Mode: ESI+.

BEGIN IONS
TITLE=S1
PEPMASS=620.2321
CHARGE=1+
427.137 8 C23H23O8+
401.121 35 C21H21O8+
383.112 55 C21H19O7+
337.127 13 C17H21O7+
335.146 18
269.063 17
249.076 20 C13H13O5+
235.095 13 C13H15O4+
217.085 37 C13H13O3+
203.069 9 C12H11O3+
193.049 10 C10H9O4+
149.023 100 C8H5O3+
131.850 7
69.069 9 C5H9+
END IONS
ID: Likely formula C30H34O13 ([M+NH4]+, ion C30H38NO13+). Elutes at 17.2 min.

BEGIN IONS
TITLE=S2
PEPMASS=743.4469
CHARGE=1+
743.447 100 C41H63N2O10+ (precursor)
725.432 55
707.424 35 C41H59N2O8+
689.406 15
671.409 10
532.313 7 C29H44N2O7+•
511.684 6
366.077 6
266.084 6
212.164 57 C12H22NO2+
194.153 10 C12H20NO+
162.149 6 C8H20NO2+
110.096 11 C7H12N+
98.096 9 C6H12N+
END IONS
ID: Best ion formula, uncertain: C41H63N2O10+. Elutes at 12.4 min.

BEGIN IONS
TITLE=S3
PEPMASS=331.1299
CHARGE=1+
331.130 22 C15H24O6P+ (precursor)
275.067 13 C11H16O6P+
231.078 12 C10H16O4P+
227.046 8 C10H12O4P+
175.015 100 C6H8O4P+
101.059 7 C5H9O2+
83.049 13 C5H7O+
71.049 7 C4H7O+
END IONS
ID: Best ion formula, uncertain: C15H24O6P+. Elutes at 16.1 min.
Ranked candidates for C15H23O6P [M+H]+: CCCCOP(=O)(OCC1(CO)COC1)Oc1ccccc1 (in silico) 0.15; none of these 0.85

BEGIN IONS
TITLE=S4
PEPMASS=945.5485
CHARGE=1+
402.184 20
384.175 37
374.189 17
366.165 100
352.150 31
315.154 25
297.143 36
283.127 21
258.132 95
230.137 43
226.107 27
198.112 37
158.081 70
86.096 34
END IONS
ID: By mass alone: 158.081 C7H12NO3+, 86.096 C5H12N+. Often a marker: 86.096 (leucine or isoleucine immonium); isomers are possible. Elutes at 13.4 min.

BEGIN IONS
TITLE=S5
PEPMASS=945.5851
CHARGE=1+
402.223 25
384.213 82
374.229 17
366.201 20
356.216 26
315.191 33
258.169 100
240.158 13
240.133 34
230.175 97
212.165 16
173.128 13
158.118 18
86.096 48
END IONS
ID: By mass alone: 173.128 C8H17N2O2+, 158.118 C8H16NO2+, 86.096 C5H12N+. Often a marker: 86.096 (leucine or isoleucine immonium); isomers are possible. Elutes at 12.9 min.

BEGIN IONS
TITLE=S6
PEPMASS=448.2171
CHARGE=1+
209.974 4
173.080 4 C8H13O4+
155.070 31 C8H11O3+
87.044 8 C4H7O2+
69.033 100 C4H5O+
END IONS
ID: Likely formula C20H30O10 ([M+NH4]+, ion C20H34NO10+). Class: Carboxylic acids and derivatives. Elutes at 16.2 min.

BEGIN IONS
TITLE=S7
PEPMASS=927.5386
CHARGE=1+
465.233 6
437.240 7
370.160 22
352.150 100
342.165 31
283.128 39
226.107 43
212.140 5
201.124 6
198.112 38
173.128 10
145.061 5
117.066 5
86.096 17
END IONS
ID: By mass alone: 173.128 C8H17N2O2+, 86.096 C5H12N+. Often a marker: 86.096 (leucine or isoleucine immonium); isomers are possible. Elutes at 13.6 min.

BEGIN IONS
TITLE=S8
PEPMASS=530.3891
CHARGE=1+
505.764 6
357.793 6
337.363 7
185.020 7
175.132 11 C9H19O3+
136.870 6
127.122 7
117.091 64 C6H13O2+
117.055 7 C5H9O3+
89.059 10 C4H9O2+
87.044 16 C4H7O2+
63.901 6
59.049 100 C3H7O+
51.066 5
END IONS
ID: Likely formula C25H52O10 ([M+NH4]+, ion C25H56NO10+). Elutes at 12.0 min.

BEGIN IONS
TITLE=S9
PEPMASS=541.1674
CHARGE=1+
541.166 100 C26H30NaO11+ (precursor)
489.225 7
425.084 42 C20H18NaO9+
375.142 21 C20H23O7+
353.120 14 C15H22NaO8+
323.238 7
277.068 35 C12H14NaO6+
264.186 7 C20H24+•
248.013 6
246.268 6
167.959 7
139.836 6
132.936 6
59.049 19 C3H7O+
END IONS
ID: Likely formula C26H30O11 ([M+Na]+, ion C26H30NaO11+). Elutes at 14.0 min.

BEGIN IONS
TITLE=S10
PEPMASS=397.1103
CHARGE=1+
397.110 29 C22H21O5S+ (precursor)
316.145 11 C22H20O2+•
315.137 18 C22H19O2+
313.122 11 C22H17O2+
301.122 55 C21H17O2+
300.114 7
289.052 39 C15H13O4S+
285.127 8 C21H17O+
275.037 100 C14H11O4S+
274.134 4
194.072 5
153.000 11 C7H5O2S+
137.060 13 C8H9O2+
123.044 9 C7H7O2+
END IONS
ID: Likely formula C22H20O5S ([M+H]+, ion C22H21O5S+). Elutes at 13.9 min.

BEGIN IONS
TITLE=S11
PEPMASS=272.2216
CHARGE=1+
254.211 12 C15H28NO2+
183.174 16 C12H23O+
109.101 12 C8H13+
95.085 14 C7H11+
90.055 100 C3H8NO2+
85.101 8 C6H13+
72.044 9 C3H6NO+
71.085 8 C5H11+
57.069 4 C4H9+
END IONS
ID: [M+H]+ of C15H29NO3; probably 2-(dodecanoylamino)propanoic acid, CCCCCCCCCCCC(=O)NC(C)C(=O)O or a near isomer. Class: Carboxylic acids and derivatives. Elutes at 17.3 min.
Ranked candidates for C15H29NO3 [M+H]+: 2-(dodecanoylamino)propanoic acid, CCCCCCCCCCCC(=O)NC(C)C(=O)O 0.20; N-Dodecanoyl-N-methylglycine, CCCCCCCCCCCC(=O)N(C)CC(=O)O 0.17; none of these 0.63

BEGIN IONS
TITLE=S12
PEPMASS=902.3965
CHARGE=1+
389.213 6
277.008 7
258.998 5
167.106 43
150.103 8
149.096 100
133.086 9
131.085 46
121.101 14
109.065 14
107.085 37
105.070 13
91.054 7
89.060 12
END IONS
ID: By mass alone: 167.106 C10H15O2+, 149.096 C10H13O+, 133.086 C6H13O3+, 131.085 C10H11+, 121.101 C9H13+, 109.065 C7H9O+, 107.085 C8H11+, 105.070 C8H9+, 91.054 C7H7+, 89.060 C4H9O2+. Elutes at 13.9 min.

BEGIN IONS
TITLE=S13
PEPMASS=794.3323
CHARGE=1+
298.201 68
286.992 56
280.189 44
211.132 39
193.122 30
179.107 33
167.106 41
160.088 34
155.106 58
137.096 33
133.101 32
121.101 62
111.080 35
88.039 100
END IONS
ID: By mass alone: 155.106 C9H15O2+, 137.096 C9H13O+, 133.101 C10H13+, 121.101 C9H13+, 111.080 C7H11O+, 88.039 C3H6NO2+. Elutes at 14.2 min.

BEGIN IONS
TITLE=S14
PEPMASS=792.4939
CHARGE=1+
273.169 12 C14H25O5+
255.160 5
229.143 100 C12H21O4+
211.133 4 C12H19O3+
139.111 4 C9H15O+
133.086 6 C6H13O3+
89.059 12 C4H9O2+
END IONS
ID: Likely formula C36H70O17 ([M+NH4]+, ion C36H74NO17+). Elutes at 12.7 min.

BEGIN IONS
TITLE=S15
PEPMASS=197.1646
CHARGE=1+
197.165 27 C11H21N2O+ (precursor)
187.053 14
179.106 51
161.096 18
135.117 21 C10H15+
133.101 17 C10H13+
129.102 86 C6H13N2O+
111.091 16 C6H11N2+
97.076 65 C5H9N2+
87.055 92 C3H7N2O+
72.080 100 C4H10N+
69.070 36 C5H9+
67.054 23 C5H7+
57.070 14 C4H9+
END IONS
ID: Best ion formula, uncertain: C11H21N2O+. Elutes at 16.4 min.

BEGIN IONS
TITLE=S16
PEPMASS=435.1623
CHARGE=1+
363.141 100 C17H24NaO7+
363.103 36 C16H20NaO8+
319.078 4 C14H16NaO7+
305.098 7 C14H18NaO6+
305.062 6 C13H14NaO7+
END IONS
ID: Likely formula C20H28O9 ([M+Na]+, ion C20H28NaO9+). Class: Benzene and substituted derivatives. Elutes at 12.6 min.

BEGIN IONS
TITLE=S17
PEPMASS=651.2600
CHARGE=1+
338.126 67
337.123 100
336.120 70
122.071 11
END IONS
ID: By mass alone: 122.071 C6H8N3+. Formula candidates: C35H38F3N4O3S+ (85% of fragment height). Elutes at 15.7 min.

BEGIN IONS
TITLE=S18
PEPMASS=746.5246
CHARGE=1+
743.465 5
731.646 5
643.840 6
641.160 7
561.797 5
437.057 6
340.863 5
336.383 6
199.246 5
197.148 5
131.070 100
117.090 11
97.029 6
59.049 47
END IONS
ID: By mass alone: 131.070 C6H11O3+, 59.049 C3H7O+. Elutes at 17.5 min.

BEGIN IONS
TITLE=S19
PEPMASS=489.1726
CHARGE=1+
489.173 100 C23H30NaO10+ (precursor)
471.131 6
391.172 6 C19H28NaO7+
373.161 9 C19H26NaO6+
373.089 13 C17H18NaO8+
334.006 4
270.046 4
235.131 10
224.746 4
217.122 23 C14H17O2+
201.127 4 C14H17O+
199.112 6 C14H15O+
121.064 8 C8H9O+
70.997 4
END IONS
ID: Best ion formula, uncertain: C23H30NaO10+. Elutes at 15.2 min.

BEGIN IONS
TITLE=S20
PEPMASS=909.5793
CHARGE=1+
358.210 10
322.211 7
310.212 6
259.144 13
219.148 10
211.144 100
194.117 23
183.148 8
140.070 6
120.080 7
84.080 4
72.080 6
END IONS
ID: By mass alone: 140.070 C7H10NO2+, 120.080 C8H10N+, 72.080 C4H10N+. Elutes at 13.5 min.

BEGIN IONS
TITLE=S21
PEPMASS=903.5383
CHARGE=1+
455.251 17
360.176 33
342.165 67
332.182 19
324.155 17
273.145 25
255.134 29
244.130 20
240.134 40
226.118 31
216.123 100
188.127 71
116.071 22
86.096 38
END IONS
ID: By mass alone: 116.071 C5H10NO2+, 86.096 C5H12N+. Often a marker: 86.096 (leucine or isoleucine immonium); isomers are possible. Elutes at 12.1 min.

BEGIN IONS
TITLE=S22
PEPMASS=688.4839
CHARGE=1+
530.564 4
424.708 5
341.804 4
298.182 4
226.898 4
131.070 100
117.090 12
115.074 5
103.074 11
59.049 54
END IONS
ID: By mass alone: 131.070 C6H11O3+, 59.049 C3H7O+. Elutes at 16.6 min.

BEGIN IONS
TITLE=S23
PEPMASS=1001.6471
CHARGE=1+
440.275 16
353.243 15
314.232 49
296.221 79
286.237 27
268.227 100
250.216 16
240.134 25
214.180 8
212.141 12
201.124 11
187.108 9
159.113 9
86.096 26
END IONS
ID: By mass alone: 86.096 C5H12N+. Often a marker: 86.096 (leucine or isoleucine immonium); isomers are possible. Elutes at 15.7 min.

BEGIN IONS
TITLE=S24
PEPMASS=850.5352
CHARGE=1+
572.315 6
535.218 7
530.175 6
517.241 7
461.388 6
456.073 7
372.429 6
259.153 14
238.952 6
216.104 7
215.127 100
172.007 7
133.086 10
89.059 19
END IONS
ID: By mass alone: 133.086 C6H13O3+, 89.059 C4H9O2+. Often a marker: 89.059 (polyethylene glycol unit); isomers are possible. Elutes at 11.9 min.

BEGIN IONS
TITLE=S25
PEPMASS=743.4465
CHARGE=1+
743.448 100 C41H63N2O10+ (precursor)
725.436 40 C41H61N2O9+
707.422 21
689.412 14
598.018 7
403.253 9
402.771 6
390.262 11 C23H36NO4+
313.033 6 C16H9O7+
298.301 8
212.164 40 C12H22NO2+
141.829 7
140.107 6 C8H14NO+
98.095 11 C6H12N+
END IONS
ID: Best ion formula, uncertain: C41H63N2O10+. A better scan would help confirm this. Elutes at 13.5 min.

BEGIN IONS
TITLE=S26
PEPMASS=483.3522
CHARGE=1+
381.270 4
243.190 5
233.072 5
185.021 4
145.013 4 C5H5O5+
131.041 5
125.107 4
117.091 51 C6H13O2+
115.074 8 C6H11O2+
85.906 4
59.049 100 C3H7O+
57.033 9 C3H5O+
END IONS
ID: Likely PPG (8), CC(O)COC(C)COC(C)COC(C)COC(C)COC(C)COC(C)COC(C)CO (C24H50O9, [M+H]+). Class: Organooxygen compounds. A better scan would help confirm this. Elutes at 12.7 min.
Ranked candidates for C24H50O9 [M+H]+: PPG (8), CC(O)COC(C)COC(C)COC(C)COC(C)COC(C)COC(C)COC(C)CO 0.75; CC(O)COC(C)COC(C)COC(C)COCC(C)OCC(C)OCC(C)OCC(C)O 0.03; none of these 0.22

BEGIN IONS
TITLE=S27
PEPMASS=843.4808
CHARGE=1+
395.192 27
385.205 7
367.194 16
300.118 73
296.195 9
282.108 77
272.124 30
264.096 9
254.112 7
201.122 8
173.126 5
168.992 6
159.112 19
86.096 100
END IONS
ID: By mass alone: 159.112 C7H15N2O2+, 86.096 C5H12N+. Often a marker: 86.096 (leucine or isoleucine immonium); isomers are possible. Elutes at 12.0 min.

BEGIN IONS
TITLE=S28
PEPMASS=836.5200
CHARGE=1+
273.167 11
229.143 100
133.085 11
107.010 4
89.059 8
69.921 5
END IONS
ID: By mass alone: 133.085 C6H13O3+, 89.059 C4H9O2+. Elutes at 12.8 min.

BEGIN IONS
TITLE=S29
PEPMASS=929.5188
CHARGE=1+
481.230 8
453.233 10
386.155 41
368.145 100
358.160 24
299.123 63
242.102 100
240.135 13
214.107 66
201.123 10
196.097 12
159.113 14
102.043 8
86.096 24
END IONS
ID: By mass alone: 159.113 C7H15N2O2+, 86.096 C5H12N+. Often a marker: 86.096 (leucine or isoleucine immonium); isomers are possible. Elutes at 12.7 min.

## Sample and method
Source given for the study: environmental samples
Acquired on: Q Exactive
Study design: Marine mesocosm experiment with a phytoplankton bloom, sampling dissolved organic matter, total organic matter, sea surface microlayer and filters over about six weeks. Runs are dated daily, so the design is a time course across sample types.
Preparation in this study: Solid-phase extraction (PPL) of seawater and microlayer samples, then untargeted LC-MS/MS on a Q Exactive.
Setting: seaspray mesocosm
Material: sea surface microlayer
Extract: solid-phase extraction (PPL)
Title: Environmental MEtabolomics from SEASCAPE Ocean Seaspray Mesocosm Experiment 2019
